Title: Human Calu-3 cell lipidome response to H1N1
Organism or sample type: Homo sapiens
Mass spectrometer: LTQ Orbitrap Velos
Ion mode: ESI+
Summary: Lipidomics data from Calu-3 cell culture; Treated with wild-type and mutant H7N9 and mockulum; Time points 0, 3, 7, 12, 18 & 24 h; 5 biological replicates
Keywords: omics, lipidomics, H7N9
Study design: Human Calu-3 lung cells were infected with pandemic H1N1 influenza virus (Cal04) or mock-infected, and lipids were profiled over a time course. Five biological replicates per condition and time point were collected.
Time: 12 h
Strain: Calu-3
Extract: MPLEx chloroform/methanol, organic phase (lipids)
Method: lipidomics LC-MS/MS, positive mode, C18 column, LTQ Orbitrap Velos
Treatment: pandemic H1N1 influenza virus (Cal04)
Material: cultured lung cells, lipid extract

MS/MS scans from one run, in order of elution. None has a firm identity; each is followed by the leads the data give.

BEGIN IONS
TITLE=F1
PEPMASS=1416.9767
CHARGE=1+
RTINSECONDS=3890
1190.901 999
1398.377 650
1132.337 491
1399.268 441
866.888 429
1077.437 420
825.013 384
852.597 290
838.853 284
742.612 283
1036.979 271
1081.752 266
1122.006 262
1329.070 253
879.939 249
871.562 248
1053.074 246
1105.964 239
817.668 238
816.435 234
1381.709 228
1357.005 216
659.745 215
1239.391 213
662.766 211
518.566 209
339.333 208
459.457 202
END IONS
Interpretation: Ion formula probably C77H144NO17P2+. Some main peaks are unassigned, so the spectrum may be mixed.

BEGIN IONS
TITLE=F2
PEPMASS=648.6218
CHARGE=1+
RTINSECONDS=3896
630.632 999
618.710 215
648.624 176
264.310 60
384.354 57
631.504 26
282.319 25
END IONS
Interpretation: Ion formula C42H82NO3+; adduct and structure open. A better scan would help confirm this. Some main peaks are unassigned, so the spectrum may be mixed.

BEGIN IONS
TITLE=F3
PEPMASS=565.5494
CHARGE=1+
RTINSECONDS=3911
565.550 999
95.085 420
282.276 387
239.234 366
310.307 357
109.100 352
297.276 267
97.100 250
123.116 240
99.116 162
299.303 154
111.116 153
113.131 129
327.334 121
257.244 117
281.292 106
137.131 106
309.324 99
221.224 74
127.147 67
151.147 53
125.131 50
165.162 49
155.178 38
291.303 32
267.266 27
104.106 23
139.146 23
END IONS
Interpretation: Low-mass fragments fit 165.162 C12H21+, 155.178 C11H23+, 151.147 C11H19+, 137.131 C10H17+, 127.147 C9H19+, 125.131 C9H17+, 123.116 C9H15+, 113.131 C8H17+, 111.116 C8H15+, 109.100 C8H13+, 104.106 C5H14NO+, 99.116 C7H15+, 97.100 C7H13+, 95.085 C7H11+.

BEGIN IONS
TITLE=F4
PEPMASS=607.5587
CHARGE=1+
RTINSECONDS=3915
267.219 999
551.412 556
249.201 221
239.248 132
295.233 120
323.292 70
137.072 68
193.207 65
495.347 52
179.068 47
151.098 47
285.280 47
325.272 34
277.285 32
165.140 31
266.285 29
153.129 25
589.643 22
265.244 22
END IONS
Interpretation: Ion formula C39H75O4+; adduct and structure open. A better scan would help confirm this.

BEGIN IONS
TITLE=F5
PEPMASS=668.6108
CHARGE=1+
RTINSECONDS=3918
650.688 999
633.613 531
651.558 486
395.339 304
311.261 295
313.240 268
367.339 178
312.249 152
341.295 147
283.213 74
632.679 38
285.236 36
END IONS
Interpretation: Ion formula probably C41H82NO5+. A better scan would help confirm this. Some main peaks are unassigned, so the spectrum may be mixed.

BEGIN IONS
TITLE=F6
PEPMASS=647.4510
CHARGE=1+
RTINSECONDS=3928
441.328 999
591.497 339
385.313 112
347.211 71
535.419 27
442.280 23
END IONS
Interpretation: Ion formula C42H64O3P+; adduct and structure open. A better scan would help confirm this.

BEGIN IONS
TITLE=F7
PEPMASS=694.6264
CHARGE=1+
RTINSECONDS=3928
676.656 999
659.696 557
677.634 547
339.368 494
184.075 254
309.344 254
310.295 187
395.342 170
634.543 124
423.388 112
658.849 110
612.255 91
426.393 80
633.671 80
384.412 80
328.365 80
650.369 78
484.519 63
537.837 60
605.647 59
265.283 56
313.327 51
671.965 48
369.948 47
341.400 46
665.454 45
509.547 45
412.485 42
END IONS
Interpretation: Ion formula probably C43H84NO5+. A better scan would help confirm this.

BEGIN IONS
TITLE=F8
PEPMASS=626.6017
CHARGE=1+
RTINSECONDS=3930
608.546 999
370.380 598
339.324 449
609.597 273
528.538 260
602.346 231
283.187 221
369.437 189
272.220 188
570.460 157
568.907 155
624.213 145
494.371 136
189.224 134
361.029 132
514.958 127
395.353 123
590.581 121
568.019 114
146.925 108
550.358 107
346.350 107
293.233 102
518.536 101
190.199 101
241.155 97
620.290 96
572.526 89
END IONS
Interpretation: Ion formula probably C39H80NO4+.
